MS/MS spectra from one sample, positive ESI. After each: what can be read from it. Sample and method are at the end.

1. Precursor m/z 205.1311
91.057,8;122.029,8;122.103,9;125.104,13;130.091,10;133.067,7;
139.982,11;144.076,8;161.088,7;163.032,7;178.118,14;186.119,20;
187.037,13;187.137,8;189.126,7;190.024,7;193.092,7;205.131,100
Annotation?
Tentative composition C10H18N2NaO+. This scan alone may not settle the call. Observed at 227 s.

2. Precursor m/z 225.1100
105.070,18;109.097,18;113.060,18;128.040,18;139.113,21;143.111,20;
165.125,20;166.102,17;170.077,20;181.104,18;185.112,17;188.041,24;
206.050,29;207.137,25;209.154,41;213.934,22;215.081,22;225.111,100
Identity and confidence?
Composition C10H18NaO4+; not identified further. Another ion of the same compound would help confirm this. Some main peaks are unassigned, so the spectrum may be mixed. Observed at 227 s.

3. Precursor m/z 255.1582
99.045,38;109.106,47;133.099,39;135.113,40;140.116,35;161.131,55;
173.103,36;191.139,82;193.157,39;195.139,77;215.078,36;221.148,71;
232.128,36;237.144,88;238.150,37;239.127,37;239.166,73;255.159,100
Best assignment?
Tentative composition C14H23O4+. This scan alone may not settle the call. Some main peaks are unassigned, so the spectrum may be mixed. Observed at 217 s.

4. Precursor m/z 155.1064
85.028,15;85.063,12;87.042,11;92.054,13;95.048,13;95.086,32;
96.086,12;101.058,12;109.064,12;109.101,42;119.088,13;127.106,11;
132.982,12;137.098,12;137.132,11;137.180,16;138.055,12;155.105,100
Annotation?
Losses from the precursor: CH2O2 to 109.101, C2H6O to 109.064, C2H4O2 to 95.086. By mass alone: 109.101 C8H13+, 95.086 C7H11+, 85.028 C4H5O2+. Observed at 228 s.

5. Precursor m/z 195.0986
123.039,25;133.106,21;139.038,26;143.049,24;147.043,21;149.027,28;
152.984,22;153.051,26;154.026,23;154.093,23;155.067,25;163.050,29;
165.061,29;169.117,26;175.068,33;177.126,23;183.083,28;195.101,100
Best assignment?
Tentative composition C9H16NaO3+. This scan alone may not settle the call. Observed at 221 s.

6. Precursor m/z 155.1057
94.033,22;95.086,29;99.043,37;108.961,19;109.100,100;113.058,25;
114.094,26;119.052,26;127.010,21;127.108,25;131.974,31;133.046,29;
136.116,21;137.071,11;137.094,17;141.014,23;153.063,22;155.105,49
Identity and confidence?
Tentative composition C9H15O2+. This scan alone may not settle the call. Observed at 223 s.

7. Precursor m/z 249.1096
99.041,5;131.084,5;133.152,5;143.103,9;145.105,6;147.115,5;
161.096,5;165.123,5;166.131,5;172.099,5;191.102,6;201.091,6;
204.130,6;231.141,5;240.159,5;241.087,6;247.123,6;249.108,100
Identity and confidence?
Composition C12H18NaO4+; not identified further. Another ion of the same compound would help confirm this. Observed at 222 s.

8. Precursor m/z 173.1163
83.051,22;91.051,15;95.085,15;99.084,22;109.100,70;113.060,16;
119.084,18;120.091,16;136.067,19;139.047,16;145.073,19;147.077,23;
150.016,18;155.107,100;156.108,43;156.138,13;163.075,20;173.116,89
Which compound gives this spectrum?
Composition C9H17O3+; not identified further. This scan alone may not settle the call. Some main peaks are unassigned, so the spectrum may be mixed. Observed at 220 s.

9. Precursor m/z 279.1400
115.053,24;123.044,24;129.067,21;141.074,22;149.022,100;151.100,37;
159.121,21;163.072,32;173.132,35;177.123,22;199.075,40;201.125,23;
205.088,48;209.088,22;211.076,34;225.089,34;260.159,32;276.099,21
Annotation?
Losses from the precursor: C5H8 to 211.076. By mass alone: 173.132 C13H17+, 115.053 C9H7+. Observed at 219 s.

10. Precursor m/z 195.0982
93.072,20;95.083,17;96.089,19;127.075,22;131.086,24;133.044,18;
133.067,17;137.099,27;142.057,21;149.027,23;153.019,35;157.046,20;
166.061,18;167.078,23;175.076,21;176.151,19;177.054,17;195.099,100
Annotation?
Tentative composition C9H16NaO3+. This scan alone may not settle the call. Observed at 220 s.

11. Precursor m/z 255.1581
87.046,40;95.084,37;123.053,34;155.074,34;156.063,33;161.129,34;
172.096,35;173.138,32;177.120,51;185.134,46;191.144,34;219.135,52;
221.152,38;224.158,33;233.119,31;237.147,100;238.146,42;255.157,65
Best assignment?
Tentative composition C14H23O4+. This scan alone may not settle the call. Some main peaks are unassigned, so the spectrum may be mixed. Observed at 218 s.

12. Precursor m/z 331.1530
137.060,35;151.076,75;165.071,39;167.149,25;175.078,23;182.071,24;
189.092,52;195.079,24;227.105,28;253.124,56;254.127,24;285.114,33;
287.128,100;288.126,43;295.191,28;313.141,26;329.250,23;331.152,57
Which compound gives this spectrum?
Tentative composition C19H23O5+. This scan alone may not settle the call. Observed at 223 s.

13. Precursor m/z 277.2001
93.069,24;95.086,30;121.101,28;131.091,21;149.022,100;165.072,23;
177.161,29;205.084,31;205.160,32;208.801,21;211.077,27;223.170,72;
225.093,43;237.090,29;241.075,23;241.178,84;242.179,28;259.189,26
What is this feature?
Losses from the precursor: H2O to 259.189, 2 H2O to 241.178. By mass alone: 121.101 C9H13+, 95.086 C7H11+. Observed at 226 s.

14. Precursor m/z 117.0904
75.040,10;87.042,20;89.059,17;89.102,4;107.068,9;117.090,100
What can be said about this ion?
Tentative composition C6H13O2+. This scan alone may not settle the call. Observed at 222 s.

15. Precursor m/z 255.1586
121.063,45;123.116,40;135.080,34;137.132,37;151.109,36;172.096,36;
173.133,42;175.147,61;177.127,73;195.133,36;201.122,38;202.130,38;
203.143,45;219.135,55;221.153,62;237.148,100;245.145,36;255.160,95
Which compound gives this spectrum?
Tentative composition C14H23O4+. Observed at 221 s.

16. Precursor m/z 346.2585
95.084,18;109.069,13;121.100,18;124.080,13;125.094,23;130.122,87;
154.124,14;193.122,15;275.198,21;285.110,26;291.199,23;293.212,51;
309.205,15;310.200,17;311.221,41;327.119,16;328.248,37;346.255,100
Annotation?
Losses from the precursor: H2O to 328.248, H2O + NH3 to 311.221. Candidate ion formulas, none certain: C18H36NO5+ 0.85. Top candidate: [M+H]+ of C18H35NO5. If C18H36NO5+: peaks explained: 328.248 C18H34NO4+, 311.221 C18H31O4+, 293.212 C18H29O3+, 154.124 C9H16NO+, 130.122 C7H16NO+. Observed at 224 s.

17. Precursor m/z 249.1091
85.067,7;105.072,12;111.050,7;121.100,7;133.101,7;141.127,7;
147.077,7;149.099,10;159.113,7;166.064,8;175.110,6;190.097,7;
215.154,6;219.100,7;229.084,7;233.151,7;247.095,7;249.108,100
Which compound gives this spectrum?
Tentative composition C12H18NaO4+. Another ion of the same compound would help confirm this. Observed at 220 s.

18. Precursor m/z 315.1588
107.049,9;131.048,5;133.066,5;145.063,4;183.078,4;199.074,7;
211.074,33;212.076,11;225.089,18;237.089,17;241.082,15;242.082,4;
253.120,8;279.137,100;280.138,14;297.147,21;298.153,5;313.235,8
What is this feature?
Likely formula C19H22O4 ([M+H]+, ion C19H23O4+). This scan alone may not settle the call. Observed at 225 s.
Structure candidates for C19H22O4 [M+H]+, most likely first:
- Oc1ccc2cc1Oc1ccc(cc1)CCC(O)CC(O)CC2: 0.17
- Oc1ccc2cc1Oc1ccc(cc1)C(O)CC(O)CCCC2: 0.05
- Oc1ccc2cc1-c1cc(ccc1O)CCC(O)CC(O)CC2: 0.03
- Oc1ccc2cc1Oc1ccc(cc1)C(O)CCCC(O)CC2: 0.03
- other: 0.72
Fragment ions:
- 297.147: C19H21O3+ (H2O lost)
- 279.137: C19H19O2+ (2 H2O lost)
- 211.074: C14H11O2+
- 107.049: C7H7O+

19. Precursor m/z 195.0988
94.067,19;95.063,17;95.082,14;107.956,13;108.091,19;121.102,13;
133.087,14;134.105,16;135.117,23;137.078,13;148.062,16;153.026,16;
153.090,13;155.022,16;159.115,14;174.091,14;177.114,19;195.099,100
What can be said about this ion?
Tentative composition C9H16NaO3+. This scan alone may not settle the call. Observed at 218 s.

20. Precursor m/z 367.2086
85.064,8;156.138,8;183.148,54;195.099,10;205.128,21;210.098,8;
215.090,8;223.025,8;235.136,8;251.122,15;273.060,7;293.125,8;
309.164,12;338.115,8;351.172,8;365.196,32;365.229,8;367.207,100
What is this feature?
No annotation. Observed at 219 s.

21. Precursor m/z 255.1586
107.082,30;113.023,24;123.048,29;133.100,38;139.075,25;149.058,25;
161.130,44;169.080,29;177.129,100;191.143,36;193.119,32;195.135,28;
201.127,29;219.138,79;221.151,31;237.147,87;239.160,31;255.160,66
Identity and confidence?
Tentative composition C14H23O4+. Observed at 220 s.

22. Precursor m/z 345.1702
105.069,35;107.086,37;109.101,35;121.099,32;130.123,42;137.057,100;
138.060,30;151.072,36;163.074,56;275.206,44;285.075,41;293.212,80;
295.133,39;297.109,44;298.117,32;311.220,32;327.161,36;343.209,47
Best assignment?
Likely formula C20H24O5 ([M+H]+, ion C20H25O5+). Some main peaks are unassigned, so the spectrum may be mixed. Observed at 217 s.

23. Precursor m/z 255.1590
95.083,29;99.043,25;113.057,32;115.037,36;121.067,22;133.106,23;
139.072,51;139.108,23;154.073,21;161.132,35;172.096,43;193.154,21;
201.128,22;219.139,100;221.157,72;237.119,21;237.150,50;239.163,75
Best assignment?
Composition C14H23O4+; not identified further. Some main peaks are unassigned, so the spectrum may be mixed. Observed at 228 s.

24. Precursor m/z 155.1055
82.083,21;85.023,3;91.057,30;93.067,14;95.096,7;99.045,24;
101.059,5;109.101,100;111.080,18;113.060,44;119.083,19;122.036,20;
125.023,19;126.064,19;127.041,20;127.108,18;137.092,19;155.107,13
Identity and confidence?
Losses from the precursor: 2 H2O to 119.083, CH2O2 to 109.101. By mass alone: 109.101 C8H13+, 99.045 C5H7O2+. Observed at 221 s.

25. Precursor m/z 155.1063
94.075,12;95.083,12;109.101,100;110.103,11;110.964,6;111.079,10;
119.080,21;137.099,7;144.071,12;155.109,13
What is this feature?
Likely formula C9H14O2 ([M+H]+, ion C9H15O2+). This scan alone may not settle the call. Observed at 219 s.
Structure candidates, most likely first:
- Boschnialactone, CC1CCC2CC(=O)OCC12 as [M+H]+: 0.06
- 5-pent-1-enyloxolan-2-one, CCCC=CC1CCC(=O)O1 as [M+H]+: 0.05
- Hexacyclonate, O=C(O)CC1(CO)CCCCC1 as [M+H-H2O]+: 0.03
- other: 0.86
Fragment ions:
- 109.101: C8H13+ (CH2O2 lost)

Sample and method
Listed for the study as a whole: Homo sapiens, environmental samples
Instrument: maXis
Preparation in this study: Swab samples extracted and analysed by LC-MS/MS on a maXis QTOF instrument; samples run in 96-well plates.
Run details: material: house wall surface
Data set: Amazon skin and environmental samples
